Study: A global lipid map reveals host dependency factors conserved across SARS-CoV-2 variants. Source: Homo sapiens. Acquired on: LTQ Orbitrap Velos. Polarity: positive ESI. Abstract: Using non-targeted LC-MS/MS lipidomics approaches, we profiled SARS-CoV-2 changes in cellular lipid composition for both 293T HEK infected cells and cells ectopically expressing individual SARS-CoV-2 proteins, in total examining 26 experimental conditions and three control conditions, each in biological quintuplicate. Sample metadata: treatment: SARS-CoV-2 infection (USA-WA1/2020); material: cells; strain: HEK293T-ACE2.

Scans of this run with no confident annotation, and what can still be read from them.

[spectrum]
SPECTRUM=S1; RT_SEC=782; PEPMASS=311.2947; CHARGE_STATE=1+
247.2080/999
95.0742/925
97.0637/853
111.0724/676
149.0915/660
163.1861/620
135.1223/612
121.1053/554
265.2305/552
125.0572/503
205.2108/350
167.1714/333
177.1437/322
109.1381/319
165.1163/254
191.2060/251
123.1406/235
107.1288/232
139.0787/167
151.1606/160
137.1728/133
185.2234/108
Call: Tentative composition C20H39O2+. Much of the strong signal is not assigned to this ion.

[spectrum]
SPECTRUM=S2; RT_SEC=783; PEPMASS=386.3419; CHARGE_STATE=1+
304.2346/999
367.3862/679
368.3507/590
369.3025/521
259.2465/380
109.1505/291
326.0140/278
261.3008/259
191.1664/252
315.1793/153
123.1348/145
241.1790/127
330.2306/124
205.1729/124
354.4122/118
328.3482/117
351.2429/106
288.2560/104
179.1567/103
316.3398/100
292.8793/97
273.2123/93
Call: Tentative composition C26H44NO+. This scan alone may not settle the call. Much of the strong signal is not assigned to this ion.

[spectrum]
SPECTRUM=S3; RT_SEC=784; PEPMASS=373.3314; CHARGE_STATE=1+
311.2953/999 <C20H39O2+ loss of C2H6O2>
373.3310/35 <C22H45O4+ precursor>
109.1016/31
210.9937/25
95.0857/25
97.1011/21
311.2668/21
Call: Tentatively 2-(2-hydroxyethoxy)ethyl octadecanoate, CCCCCCCCCCCCCCCCCC(=O)OCCOCCO or a related isomer (C22H44O4, [M+H]+). Class: Fatty Acyls. Confidence 0.60.
Structure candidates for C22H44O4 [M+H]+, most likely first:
  2-(2-hydroxyethoxy)ethyl octadecanoate, CCCCCCCCCCCCCCCCCC(=O)OCCOCCO, p=0.60
  2-(2-hydroxyethoxy)ethyl 16-methylheptadecanoate, CC(C)CCCCCCCCCCCCCCC(=O)OCCOCCO, p=0.06
  none of these, p=0.34

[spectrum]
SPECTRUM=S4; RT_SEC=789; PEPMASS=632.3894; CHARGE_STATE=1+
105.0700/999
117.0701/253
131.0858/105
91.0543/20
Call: Low-mass fragments fit 131.0858 C10H11+, 117.0701 C9H9+, 105.0700 C8H9+. Formula candidates: C46H50NO+ (100% of fragment height); C32H55N3NaO8+ (100% of fragment height). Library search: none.

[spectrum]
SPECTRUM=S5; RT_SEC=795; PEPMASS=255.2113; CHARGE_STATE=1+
255.2122/999 <C19H27+ precursor>
173.1333/578 <C13H17+ loss of C6H10>
199.1490/370 <C15H19+ loss of C4H8>
185.1337/305 <C14H17+ loss of C5H10>
159.1177/252 <C12H15+ loss of C7H12>
213.1650/196 <C16H21+ loss of C3H6>
227.1784/120
224.8674/103
117.9602/94
237.9453/89
127.0939/89
Call: Tentative composition C19H27+. Confidence 0.66.

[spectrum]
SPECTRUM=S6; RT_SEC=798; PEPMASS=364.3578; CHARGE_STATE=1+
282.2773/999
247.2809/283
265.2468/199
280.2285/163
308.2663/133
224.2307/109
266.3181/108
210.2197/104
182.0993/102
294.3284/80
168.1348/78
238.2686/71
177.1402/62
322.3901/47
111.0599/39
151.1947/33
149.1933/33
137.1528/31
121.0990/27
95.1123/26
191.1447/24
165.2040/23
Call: Tentative composition C24H46NO+.

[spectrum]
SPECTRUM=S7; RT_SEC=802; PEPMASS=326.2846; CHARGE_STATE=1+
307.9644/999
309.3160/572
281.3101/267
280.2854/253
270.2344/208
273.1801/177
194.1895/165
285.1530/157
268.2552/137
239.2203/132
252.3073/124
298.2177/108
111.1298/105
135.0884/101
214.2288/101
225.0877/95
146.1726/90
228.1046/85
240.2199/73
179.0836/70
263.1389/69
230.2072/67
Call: Tentative composition C23H36N+. This scan alone may not settle the call. Much of the strong signal is not assigned to this ion.

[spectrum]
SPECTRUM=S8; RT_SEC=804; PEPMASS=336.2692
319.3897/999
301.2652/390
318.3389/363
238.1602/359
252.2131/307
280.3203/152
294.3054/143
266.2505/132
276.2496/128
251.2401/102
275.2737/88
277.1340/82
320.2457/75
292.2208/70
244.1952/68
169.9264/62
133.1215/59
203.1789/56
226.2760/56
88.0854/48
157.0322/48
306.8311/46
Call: Tentative composition C24H34N+. This scan alone may not settle the call. Much of the strong signal is not assigned to this ion.

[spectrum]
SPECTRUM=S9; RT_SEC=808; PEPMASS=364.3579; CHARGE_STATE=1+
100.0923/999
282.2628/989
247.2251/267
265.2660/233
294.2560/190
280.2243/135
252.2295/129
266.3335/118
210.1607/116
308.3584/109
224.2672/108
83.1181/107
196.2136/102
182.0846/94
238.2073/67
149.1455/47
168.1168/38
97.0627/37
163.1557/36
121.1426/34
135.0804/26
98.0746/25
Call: Tentative composition C24H46NO+. This scan alone may not settle the call. Much of the strong signal is not assigned to this ion.

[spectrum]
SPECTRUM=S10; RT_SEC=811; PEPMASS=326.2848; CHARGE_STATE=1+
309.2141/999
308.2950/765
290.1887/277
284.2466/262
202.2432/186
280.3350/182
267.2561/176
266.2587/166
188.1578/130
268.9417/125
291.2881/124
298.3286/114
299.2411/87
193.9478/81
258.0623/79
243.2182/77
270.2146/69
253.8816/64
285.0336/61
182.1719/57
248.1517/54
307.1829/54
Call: Tentative composition C23H36N+. This scan alone may not settle the call. Much of the strong signal is not assigned to this ion.

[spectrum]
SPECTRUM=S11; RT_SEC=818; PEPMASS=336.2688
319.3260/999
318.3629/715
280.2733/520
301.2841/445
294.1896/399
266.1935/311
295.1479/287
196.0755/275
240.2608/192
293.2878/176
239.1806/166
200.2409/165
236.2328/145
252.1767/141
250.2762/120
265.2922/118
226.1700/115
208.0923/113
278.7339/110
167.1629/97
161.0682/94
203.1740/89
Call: The ion is C24H34N+. This scan alone may not settle the call. Much of the strong signal is not assigned to this ion.

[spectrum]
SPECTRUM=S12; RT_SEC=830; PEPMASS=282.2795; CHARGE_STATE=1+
282.2800/999 <C18H36NO+ precursor>
247.2429/223 <C18H31+ loss of H2O + NH3>
265.2536/217 <C18H33O+ loss of NH3>
114.0916/80 <C6H12NO+>
97.1014/80 <C7H13+>
111.1172/70 <C8H15+>
128.1073/61 <C7H14NO+>
135.1172/59 <C10H15+>
149.1328/58 <C11H17+>
95.0857/52 <C7H11+>
142.1231/51 <C8H16NO+>
100.0759/46 <C5H10NO+>
109.1014/44 <C8H13+>
121.1015/43 <C9H13+>
163.1487/36
156.1389/36 <C9H18NO+>
139.1120/32 <C9H15O+>
111.0805/30 <C7H11O+>
212.2020/30 <C13H26NO+ loss of C5H10>
177.1648/28
123.1170/27 <C9H15+>
125.1327/27 <C9H17+>
Call: Tentatively the lipid FA 18:1 amide (C18H35NO, [M+H]+). Confidence 0.61.

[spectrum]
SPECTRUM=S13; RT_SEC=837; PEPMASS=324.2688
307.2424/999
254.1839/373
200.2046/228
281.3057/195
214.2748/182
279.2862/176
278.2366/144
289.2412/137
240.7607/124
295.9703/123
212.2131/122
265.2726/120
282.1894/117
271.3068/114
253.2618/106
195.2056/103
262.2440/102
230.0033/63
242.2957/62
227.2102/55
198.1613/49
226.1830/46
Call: Tentative composition C23H34N+. Much of the strong signal is not assigned to this ion.

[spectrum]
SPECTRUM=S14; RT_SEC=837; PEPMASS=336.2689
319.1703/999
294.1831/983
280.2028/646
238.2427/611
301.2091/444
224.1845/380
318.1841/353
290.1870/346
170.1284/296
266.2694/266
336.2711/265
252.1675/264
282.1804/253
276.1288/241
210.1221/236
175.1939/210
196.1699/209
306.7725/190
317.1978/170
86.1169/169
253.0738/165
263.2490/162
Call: The ion is C24H34N+. This scan alone may not settle the call. Much of the strong signal is not assigned to this ion.

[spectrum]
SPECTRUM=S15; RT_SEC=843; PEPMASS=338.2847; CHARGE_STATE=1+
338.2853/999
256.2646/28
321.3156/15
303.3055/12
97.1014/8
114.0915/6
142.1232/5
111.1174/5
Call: Low-mass fragments fit 114.0915 C6H12NO+, 111.1174 C8H15+, 97.1014 C7H13+. No confident formula. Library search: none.

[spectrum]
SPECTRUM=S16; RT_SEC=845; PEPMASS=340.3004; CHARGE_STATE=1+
340.3005/999 <C24H38N+ precursor>
257.2680/9
95.0857/8 <C7H11+>
135.1171/7 <C10H15+>
121.1012/7 <C9H13+>
97.1010/7 <C7H13+>
Call: Tentative composition C24H38N+. This scan alone may not settle the call. Confidence 0.74.

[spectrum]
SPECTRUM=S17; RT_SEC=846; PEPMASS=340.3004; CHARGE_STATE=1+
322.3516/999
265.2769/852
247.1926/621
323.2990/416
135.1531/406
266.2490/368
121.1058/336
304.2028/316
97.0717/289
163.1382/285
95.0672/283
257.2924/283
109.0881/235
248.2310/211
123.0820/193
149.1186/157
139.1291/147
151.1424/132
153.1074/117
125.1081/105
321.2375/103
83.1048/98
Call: Tentative composition C24H38N+. This scan alone may not settle the call. Much of the strong signal is not assigned to this ion.

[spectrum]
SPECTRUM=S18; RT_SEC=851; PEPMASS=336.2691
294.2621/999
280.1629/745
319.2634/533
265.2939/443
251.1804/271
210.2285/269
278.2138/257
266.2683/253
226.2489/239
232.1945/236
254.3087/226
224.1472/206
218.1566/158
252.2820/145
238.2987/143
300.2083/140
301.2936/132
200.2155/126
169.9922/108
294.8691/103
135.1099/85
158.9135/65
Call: The ion is C24H34N+. This scan alone may not settle the call. Much of the strong signal is not assigned to this ion.

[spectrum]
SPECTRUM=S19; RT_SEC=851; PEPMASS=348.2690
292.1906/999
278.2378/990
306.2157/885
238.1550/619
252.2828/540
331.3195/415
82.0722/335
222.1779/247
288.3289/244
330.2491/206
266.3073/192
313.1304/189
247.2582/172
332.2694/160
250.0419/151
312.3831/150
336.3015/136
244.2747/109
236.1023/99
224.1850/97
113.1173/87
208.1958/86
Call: The ion is C25H34N+. This scan alone may not settle the call. Much of the strong signal is not assigned to this ion.

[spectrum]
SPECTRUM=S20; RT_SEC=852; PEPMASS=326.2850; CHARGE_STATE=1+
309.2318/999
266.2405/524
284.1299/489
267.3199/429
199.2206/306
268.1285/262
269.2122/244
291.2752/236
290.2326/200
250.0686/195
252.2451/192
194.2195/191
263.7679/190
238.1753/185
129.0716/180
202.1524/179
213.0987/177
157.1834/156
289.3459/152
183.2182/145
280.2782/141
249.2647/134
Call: Tentative composition C23H36N+. This scan alone may not settle the call. Much of the strong signal is not assigned to this ion.

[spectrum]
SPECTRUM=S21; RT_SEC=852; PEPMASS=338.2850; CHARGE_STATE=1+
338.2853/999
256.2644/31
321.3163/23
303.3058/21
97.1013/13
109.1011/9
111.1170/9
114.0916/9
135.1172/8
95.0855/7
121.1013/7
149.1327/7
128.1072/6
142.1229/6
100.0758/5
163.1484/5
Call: Low-mass fragments fit 163.1484 C12H19+, 149.1327 C11H17+, 135.1172 C10H15+, 128.1072 C7H14NO+, 121.1013 C9H13+, 114.0916 C6H12NO+, 111.1170 C8H15+, 109.1011 C8H13+, 100.0758 C5H10NO+, 97.1013 C7H13+, 95.0855 C7H11+. No confident formula. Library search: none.

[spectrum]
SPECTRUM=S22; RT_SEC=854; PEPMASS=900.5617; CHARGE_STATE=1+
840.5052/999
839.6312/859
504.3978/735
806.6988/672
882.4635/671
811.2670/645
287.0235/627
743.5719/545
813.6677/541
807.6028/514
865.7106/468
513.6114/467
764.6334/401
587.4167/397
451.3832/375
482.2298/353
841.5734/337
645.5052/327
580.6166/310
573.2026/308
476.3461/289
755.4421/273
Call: The ion is C47H83NO13P+. Another ion of the same compound would help confirm this.
